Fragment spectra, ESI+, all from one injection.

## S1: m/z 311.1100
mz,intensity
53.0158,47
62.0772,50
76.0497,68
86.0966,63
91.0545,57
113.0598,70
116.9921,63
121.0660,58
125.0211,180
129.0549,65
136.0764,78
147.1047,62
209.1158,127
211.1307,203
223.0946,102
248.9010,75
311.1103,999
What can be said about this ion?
Small ions: 129.0549 C6H9O3+, 91.0545 C7H7+, 86.0966 C5H12N+. Commonly read as 91.0545 (benzyl or tropylium), 86.0966 (leucine or isoleucine immonium), though other structures fit. It comes off at 1.4 min.

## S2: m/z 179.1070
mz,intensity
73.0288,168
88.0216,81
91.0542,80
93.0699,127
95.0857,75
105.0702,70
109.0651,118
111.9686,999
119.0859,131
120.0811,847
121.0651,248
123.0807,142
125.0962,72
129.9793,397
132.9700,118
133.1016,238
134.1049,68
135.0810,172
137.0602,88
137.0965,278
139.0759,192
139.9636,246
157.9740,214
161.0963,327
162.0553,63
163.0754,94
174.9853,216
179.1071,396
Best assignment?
Neutral losses: H2O to 161.0963, CH2O2 to 133.1016, C2H4O2 to 119.0859. Small ions: 135.0810 C9H11O+, 133.1016 C10H13+, 125.0962 C8H13O+, 121.0651 C8H9O+, 120.0811 C8H10N+, 119.0859 C9H11+, 109.0651 C7H9O+, 105.0702 C8H9+, 95.0857 C7H11+, 93.0699 C7H9+, 91.0542 C7H7+, 73.0288 C3H5O2+. Commonly read as 120.0811 (phenylalanine immonium), though other structures fit. It comes off at 1.4 min.

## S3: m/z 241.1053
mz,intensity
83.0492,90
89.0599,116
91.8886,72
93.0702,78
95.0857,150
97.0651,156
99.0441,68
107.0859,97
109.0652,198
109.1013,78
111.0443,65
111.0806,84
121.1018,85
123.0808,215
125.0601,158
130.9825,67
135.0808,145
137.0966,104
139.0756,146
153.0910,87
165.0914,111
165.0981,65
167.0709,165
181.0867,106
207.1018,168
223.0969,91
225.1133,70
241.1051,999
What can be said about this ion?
Tentative composition C10H18NaO5+. Another ion of the same compound would help confirm this. It comes off at 1.4 min.
Peak assignments: 241.1051 precursor; 181.0867 C10H13O3+ (loss of H5NaO2); 167.0709 C9H11O3+ (loss of CH7NaO2); 165.0914 C10H13O2+ (loss of H5NaO3); 153.0910 C9H13O2+ (loss of CH5NaO3); 139.0756 C8H11O2+; 135.0808 C9H11O+; 125.0601 C7H9O2+; 111.0806 C7H11O+; 111.0443 C6H7O2+; 109.1013 C8H13+; 109.0652 C7H9O+; 107.0859 C8H11+; 99.0441 C5H7O2+; 97.0651 C6H9O+; 95.0857 C7H11+; 93.0702 C7H9+; 89.0599 C4H9O2+; 83.0492 C5H7O+

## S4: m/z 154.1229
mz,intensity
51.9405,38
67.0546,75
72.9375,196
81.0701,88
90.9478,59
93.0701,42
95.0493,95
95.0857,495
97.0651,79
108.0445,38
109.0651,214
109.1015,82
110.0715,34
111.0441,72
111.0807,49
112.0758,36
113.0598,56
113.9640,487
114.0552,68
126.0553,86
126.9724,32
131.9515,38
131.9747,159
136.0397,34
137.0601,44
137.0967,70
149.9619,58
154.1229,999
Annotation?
Composition C9H16NO+; not identified further. This scan alone may not settle the call. It comes off at 1.5 min.

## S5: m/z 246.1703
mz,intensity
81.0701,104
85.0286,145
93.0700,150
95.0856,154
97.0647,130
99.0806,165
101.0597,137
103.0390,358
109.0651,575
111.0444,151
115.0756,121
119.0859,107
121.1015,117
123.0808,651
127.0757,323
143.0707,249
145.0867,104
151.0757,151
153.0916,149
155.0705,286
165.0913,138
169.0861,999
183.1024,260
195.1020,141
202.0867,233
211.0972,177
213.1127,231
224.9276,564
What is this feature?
Likely formula C12H20O4 ([M+NH4]+, ion C12H24NO4+). It comes off at 1.5 min.
Peak assignments: 183.1024 C10H15O3+ (loss of C2H9NO); 169.0861 C9H13O3+ (loss of C3H11NO); 165.0913 C10H13O2+ (loss of C2H11NO2); 153.0916 C9H13O2+ (loss of C3H11NO2); 151.0757 C9H11O2+ (loss of C3H13NO2); 145.0867 C7H13O3+; 143.0707 C7H11O3+; 127.0757 C7H11O2+; 119.0859 C9H11+; 115.0756 C6H11O2+; 111.0444 C6H7O2+; 109.0651 C7H9O+; 103.0390 C4H7O3+; 101.0597 C5H9O2+; 99.0806 C6H11O+; 97.0647 C6H9O+; 95.0856 C7H11+; 93.0700 C7H9+; 85.0286 C4H5O2+; 81.0701 C6H9+

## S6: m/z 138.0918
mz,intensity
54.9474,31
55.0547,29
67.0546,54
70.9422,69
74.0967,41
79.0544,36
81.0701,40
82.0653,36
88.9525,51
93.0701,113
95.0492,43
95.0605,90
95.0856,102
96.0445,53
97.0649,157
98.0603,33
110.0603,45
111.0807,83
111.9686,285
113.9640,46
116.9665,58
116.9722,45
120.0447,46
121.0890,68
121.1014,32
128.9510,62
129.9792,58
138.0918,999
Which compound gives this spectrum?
Tentative composition C8H12NO+. The call may need more than this one scan. It comes off at 1.5 min.

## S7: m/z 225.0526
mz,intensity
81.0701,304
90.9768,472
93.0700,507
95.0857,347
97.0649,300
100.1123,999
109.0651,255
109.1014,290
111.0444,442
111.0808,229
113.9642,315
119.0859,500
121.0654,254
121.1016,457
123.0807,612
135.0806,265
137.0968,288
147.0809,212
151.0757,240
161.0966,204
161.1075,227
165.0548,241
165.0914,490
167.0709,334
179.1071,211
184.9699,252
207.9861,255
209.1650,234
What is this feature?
Tentative composition C9H14KO4+. It comes off at 1.5 min.
Peak assignments: 167.0709 C9H11O3+ (loss of H3KO); 151.0757 C9H11O2+ (loss of H3KO2); 135.0806 C9H11O+ (loss of H3KO3); 121.0654 C8H9O+; 111.0808 C7H11O+; 111.0444 C6H7O2+; 109.0651 C7H9O+; 97.0649 C6H9O+; 95.0857 C7H11+; 93.0700 C7H9+; 81.0701 C6H9+

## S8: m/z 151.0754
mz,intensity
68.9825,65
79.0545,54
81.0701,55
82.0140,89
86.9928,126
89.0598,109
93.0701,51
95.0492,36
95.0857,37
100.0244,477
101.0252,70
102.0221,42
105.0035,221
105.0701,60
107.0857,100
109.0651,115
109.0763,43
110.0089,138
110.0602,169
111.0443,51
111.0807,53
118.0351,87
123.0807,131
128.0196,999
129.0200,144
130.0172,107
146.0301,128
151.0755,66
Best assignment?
Composition C9H11O2+; not identified further. Much of the strong signal is not assigned to this ion. It comes off at 1.5 min.

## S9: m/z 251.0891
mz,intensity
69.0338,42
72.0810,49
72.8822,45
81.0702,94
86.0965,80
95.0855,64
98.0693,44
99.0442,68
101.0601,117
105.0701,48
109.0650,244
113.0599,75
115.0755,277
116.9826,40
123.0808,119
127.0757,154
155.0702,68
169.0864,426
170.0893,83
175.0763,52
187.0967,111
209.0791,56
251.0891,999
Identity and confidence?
Neutral losses: C2H2O to 209.0791. Small ions: 127.0757 C7H11O2+, 115.0755 C6H11O2+, 113.0599 C6H9O2+, 109.0650 C7H9O+, 105.0701 C8H9+, 101.0601 C5H9O2+, 99.0442 C5H7O2+, 95.0855 C7H11+, 86.0965 C5H12N+, 81.0702 C6H9+, 72.0810 C4H10N+, 69.0338 C4H5O+. Commonly read as 86.0965 (leucine or isoleucine immonium), though other structures fit. It comes off at 1.6 min.

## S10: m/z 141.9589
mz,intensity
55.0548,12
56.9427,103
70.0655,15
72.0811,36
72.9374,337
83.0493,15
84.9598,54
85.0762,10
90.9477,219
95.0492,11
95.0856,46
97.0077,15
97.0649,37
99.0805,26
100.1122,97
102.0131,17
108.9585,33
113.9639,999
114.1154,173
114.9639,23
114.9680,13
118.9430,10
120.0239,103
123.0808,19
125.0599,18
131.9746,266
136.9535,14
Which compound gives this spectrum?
Reads as inorganic or metal-containing ion. It comes off at 1.6 min.

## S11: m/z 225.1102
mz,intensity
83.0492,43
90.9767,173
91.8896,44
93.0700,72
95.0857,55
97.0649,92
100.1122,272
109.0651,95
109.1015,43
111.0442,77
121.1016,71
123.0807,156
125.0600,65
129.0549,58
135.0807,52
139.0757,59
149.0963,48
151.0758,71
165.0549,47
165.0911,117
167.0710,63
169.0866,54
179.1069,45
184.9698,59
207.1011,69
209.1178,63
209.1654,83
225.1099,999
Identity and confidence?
Small ions: 129.0549 C6H9O3+, 109.1015 C8H13+, 97.0649 C6H9O+, 95.0857 C7H11+, 83.0492 C5H7O+. It comes off at 1.6 min.

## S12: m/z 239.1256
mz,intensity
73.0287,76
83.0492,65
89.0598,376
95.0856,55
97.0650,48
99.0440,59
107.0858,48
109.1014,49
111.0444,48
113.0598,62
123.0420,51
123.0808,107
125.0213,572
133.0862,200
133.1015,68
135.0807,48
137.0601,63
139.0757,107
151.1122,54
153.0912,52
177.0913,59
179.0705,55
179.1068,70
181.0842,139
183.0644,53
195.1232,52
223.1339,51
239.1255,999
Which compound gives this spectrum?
Likely formula C11H20O4 ([M+Na]+, ion C11H20NaO4+). It comes off at 1.6 min.
Peak assignments: 239.1255 precursor; 181.0842 C8H14NaO3+ (loss of C3H6O); 179.1068 C11H15O2+ (loss of H5NaO2); 153.0912 C9H13O2+ (loss of C2H7NaO2); 151.1122 C10H15O+ (loss of CH5NaO3); 139.0757 C8H11O2+; 137.0601 C8H9O2+; 135.0807 C9H11O+; 133.1015 C10H13+; 133.0862 C6H13O3+; 125.0213 C4H6NaO3+; 123.0420 C5H8NaO2+; 113.0598 C6H9O2+; 111.0444 C6H7O2+; 109.1014 C8H13+; 107.0858 C8H11+; 99.0440 C5H7O2+; 97.0650 C6H9O+; 95.0856 C7H11+; 89.0598 C4H9O2+; 83.0492 C5H7O+; 73.0287 C3H5O2+

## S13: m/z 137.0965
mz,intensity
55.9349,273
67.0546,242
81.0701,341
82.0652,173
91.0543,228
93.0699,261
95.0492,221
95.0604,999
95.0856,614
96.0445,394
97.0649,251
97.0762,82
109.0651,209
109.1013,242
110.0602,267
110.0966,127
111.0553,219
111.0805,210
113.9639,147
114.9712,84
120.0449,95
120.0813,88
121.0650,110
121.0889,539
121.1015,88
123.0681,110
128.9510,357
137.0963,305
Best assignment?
Composition C9H13O+; not identified further. Another ion of the same compound would help confirm this. It comes off at 1.6 min.

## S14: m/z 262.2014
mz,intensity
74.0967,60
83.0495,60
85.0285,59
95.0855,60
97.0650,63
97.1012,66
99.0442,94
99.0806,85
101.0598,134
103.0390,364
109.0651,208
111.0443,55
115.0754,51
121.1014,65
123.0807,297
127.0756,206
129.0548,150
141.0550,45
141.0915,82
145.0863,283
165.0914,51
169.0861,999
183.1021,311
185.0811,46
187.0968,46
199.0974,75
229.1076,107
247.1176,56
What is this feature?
Small ions: 145.0863 C7H13O3+, 103.0390 C4H7O3+, 101.0598 C5H9O2+, 99.0806 C6H11O+, 97.1012 C7H13+, 74.0967 C4H12N+. Ranked ion formulas (unconfirmed): C13H28NO4+ (73% of fragment height). It comes off at 1.6 min.

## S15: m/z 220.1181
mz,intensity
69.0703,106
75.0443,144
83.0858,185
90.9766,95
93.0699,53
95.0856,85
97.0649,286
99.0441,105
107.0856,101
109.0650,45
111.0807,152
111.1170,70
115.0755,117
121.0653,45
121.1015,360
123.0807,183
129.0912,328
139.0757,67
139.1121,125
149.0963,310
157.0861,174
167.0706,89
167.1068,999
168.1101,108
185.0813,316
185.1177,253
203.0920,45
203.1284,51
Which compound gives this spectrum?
Likely formula C9H14O5 ([M+NH4]+, ion C9H18NO5+). It comes off at 1.6 min.
Peak assignments: 203.0920 C9H15O5+ (loss of NH3); 185.0813 C9H13O4+ (loss of H2O + NH3); 167.0706 C9H11O3+ (loss of 2 H2O + NH3); 157.0861 C8H13O3+ (loss of CH5NO2); 139.0757 C8H11O2+ (loss of CH7NO3); 129.0912 C7H13O2+ (loss of C2H5NO3); 121.0653 C8H9O+ (loss of CH9NO4); 115.0755 C6H11O2+; 111.1170 C8H15+; 111.0807 C7H11O+; 109.0650 C7H9O+; 107.0856 C8H11+; 99.0441 C5H7O2+; 97.0649 C6H9O+; 95.0856 C7H11+; 93.0699 C7H9+; 83.0858 C6H11+; 75.0443 C3H7O2+; 69.0703 C5H9+

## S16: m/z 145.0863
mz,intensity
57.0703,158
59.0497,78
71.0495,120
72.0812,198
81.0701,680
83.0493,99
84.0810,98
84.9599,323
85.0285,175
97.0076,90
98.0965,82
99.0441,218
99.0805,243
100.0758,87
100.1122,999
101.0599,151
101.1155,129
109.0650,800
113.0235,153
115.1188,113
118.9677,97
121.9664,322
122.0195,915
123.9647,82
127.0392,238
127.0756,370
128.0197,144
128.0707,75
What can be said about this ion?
Likely formula C7H12O3 ([M+H]+, ion C7H13O3+). Much of the strong signal is not assigned to this ion. It comes off at 1.6 min.

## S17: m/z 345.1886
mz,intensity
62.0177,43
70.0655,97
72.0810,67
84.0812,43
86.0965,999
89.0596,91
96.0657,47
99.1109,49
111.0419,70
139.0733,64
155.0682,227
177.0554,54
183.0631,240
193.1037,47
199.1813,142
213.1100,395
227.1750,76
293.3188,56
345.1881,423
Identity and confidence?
Small ions: 89.0596 C4H9O2+, 86.0965 C5H12N+, 72.0810 C4H10N+, 70.0655 C4H8N+. Commonly read as 86.0965 (leucine or isoleucine immonium), though other structures fit. It comes off at 1.6 min.

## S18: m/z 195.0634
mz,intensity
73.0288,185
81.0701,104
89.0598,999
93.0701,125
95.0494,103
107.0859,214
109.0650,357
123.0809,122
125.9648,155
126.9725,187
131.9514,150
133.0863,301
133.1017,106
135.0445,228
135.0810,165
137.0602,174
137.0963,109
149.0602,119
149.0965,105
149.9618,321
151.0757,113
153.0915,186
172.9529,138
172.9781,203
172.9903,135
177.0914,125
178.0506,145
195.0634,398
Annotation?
Composition C8H12NaO4+; not identified further. Another ion of the same compound would help confirm this. It comes off at 1.7 min.

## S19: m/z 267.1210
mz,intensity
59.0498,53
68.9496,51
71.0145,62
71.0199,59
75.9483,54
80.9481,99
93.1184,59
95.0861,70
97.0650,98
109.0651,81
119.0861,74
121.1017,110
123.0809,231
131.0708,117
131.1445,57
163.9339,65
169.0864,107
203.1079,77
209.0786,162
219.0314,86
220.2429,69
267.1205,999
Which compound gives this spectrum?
Tentative composition C12H20NaO5+. Another ion of the same compound would help confirm this. It comes off at 1.7 min.
Peak assignments: 267.1205 precursor; 209.0786 C9H14NaO4+ (loss of C3H6O); 169.0864 C9H13O3+ (loss of C3H7NaO2); 131.0708 C6H11O3+; 119.0861 C9H11+; 109.0651 C7H9O+; 97.0650 C6H9O+; 95.0861 C7H11+; 59.0498 C3H7O+

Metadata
Species: Mus musculus
MS platform: Q Exactive
Material: feces
Treatment: mono-colonized with Bacteroides massiliensis
Project: Mono-Colonized GF Reporter Mice
Keywords: Germ-free, Mouse
Accession: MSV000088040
